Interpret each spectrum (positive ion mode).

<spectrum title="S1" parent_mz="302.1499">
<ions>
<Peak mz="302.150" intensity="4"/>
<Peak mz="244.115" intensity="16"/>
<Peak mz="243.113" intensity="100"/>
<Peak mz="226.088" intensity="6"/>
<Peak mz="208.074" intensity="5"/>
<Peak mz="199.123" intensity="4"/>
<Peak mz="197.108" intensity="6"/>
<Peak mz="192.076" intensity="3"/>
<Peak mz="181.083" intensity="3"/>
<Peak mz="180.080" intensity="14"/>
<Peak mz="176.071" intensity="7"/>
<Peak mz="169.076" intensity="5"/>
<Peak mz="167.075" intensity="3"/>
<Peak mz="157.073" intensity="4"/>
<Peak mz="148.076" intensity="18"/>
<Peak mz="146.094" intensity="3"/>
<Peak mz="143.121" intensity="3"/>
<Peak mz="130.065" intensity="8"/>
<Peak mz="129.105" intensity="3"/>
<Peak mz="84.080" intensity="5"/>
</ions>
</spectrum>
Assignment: Tentative formulas, best first: C16H20N3O3+ (70% of fragment height). Top candidate: [M+H]+ of C16H19N3O3. Assuming C16H20N3O3+: assigned ions: 243.113 C14H15N2O2+, 208.074 C14H10NO+, 199.123 C13H15N2+, 197.108 C13H13N2+, 180.080 C13H10N+, 169.076 C11H9N2+, 148.076 C9H10NO+, 130.065 C9H8N+, 84.080 C5H10N+. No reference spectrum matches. Elutes at 0.7 min.

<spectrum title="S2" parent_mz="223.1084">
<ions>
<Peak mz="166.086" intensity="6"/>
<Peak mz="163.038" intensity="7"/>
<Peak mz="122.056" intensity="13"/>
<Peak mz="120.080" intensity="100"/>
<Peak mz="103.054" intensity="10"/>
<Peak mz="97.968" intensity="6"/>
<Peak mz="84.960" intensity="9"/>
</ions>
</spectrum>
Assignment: [M+H]+ of C11H14N2O3; a weak lead is Glycyl-phenylalanine, NCC(=O)NC(Cc1ccccc1)C(=O)O or something close to it. Confidence 0.55. Elutes at 0.9 min.
Possible structures for C11H14N2O3 [M+H]+ (probability): Glycyl-phenylalanine, NCC(=O)NC(Cc1ccccc1)C(=O)O, p=0.55; other, p=0.45
Fragment ions: 166.086 C9H12NO2+ loss of C2H3NO; 163.038 C9H7O3+ loss of C2H8N2; 120.080 C8H10N+; 103.054 C8H7+

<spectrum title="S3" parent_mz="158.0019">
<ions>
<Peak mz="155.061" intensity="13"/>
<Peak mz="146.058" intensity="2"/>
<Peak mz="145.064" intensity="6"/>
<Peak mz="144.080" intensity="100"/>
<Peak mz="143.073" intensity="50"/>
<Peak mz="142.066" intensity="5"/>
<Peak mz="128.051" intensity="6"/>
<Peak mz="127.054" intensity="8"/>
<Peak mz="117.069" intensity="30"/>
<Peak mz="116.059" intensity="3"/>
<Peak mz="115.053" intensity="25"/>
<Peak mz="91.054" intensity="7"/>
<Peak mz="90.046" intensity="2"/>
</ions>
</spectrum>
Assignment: Formula: undetermined. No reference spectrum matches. Elutes at 1.2 min.

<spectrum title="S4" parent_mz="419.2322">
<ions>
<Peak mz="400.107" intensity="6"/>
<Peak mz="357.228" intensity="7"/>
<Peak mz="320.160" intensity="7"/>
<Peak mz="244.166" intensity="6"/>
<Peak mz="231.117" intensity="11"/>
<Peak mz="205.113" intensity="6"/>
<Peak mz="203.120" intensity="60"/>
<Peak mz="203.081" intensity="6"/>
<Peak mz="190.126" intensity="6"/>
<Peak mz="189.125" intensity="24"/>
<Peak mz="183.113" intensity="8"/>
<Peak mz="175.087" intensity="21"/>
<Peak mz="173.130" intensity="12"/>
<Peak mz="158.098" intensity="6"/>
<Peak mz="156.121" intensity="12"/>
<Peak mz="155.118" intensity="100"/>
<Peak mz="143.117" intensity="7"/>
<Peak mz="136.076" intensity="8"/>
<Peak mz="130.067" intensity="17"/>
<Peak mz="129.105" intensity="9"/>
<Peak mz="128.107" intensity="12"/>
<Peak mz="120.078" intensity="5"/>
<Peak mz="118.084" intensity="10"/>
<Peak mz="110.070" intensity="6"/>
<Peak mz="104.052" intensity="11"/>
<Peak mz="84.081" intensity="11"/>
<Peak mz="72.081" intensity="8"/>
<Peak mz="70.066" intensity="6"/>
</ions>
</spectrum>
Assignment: Likely formula C18H34N4O5S ([M+H]+, ion C18H35N4O5S+). Elutes at 2.7 min.

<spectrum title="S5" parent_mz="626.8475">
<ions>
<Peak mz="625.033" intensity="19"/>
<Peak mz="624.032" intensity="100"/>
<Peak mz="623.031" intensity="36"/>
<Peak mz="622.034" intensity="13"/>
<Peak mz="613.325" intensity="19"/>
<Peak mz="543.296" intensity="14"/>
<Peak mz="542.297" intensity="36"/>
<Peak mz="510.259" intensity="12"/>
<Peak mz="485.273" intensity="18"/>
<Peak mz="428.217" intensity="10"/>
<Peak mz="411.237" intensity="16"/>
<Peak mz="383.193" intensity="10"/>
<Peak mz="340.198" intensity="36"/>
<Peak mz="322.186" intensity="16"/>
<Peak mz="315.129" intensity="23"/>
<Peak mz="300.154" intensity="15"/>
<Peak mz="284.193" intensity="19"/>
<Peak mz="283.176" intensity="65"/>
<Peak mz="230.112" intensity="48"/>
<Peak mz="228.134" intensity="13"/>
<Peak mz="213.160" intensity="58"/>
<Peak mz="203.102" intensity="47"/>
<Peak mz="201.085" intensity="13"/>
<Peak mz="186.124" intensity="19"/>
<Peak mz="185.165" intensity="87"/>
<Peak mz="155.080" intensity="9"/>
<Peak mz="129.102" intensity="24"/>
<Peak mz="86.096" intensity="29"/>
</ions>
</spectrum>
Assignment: Small ions: 86.096 C5H12N+. Commonly read as 86.096 (leucine or isoleucine immonium), though other structures fit. Formula: undetermined. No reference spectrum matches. Elutes at 2.9 min.

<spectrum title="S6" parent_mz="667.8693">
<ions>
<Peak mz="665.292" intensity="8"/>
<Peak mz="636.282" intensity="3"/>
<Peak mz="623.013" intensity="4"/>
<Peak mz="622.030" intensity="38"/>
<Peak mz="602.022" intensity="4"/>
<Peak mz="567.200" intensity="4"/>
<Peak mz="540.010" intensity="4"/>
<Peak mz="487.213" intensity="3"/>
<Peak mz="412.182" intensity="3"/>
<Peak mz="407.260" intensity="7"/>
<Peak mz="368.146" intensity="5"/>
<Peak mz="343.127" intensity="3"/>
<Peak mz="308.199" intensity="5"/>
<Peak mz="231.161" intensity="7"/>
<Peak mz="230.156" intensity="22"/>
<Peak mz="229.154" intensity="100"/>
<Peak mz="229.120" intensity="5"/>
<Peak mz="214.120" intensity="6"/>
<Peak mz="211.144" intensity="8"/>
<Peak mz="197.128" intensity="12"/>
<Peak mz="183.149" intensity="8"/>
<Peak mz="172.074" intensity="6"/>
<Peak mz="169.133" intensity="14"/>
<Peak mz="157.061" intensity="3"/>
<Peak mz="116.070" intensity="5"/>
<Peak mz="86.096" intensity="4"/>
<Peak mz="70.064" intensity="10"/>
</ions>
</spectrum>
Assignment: Small ions: 169.133 C9H17N2O+, 70.064 C4H8N+. Formula: undetermined. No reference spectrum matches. Elutes at 4.1 min.

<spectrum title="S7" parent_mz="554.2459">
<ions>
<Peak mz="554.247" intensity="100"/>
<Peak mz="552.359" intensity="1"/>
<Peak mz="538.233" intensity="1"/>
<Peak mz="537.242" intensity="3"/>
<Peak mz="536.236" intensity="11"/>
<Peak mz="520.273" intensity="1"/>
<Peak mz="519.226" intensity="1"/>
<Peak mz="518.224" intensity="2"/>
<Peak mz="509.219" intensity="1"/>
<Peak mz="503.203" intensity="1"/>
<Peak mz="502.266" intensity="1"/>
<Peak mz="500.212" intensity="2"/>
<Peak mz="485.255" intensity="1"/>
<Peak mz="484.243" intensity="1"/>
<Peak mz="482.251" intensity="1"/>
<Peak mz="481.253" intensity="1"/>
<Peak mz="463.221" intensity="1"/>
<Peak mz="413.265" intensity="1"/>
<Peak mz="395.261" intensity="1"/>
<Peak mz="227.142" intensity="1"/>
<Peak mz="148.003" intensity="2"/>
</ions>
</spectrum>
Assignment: Precursor loses H2O to 536.236, 2 H2O to 518.224, 3 H2O to 500.212. Tentative formulas, best first: C27H35F3N3O6+ (76% of fragment height). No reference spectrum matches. Elutes at 4.5 min.

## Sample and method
Source: Acinonyx jubatus
Instrument: maXis
Health: healthy
Treatment: pre-transition diet
Material: feces
Project: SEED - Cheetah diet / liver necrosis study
Keywords: cheetah, liver, diet, food, fecal
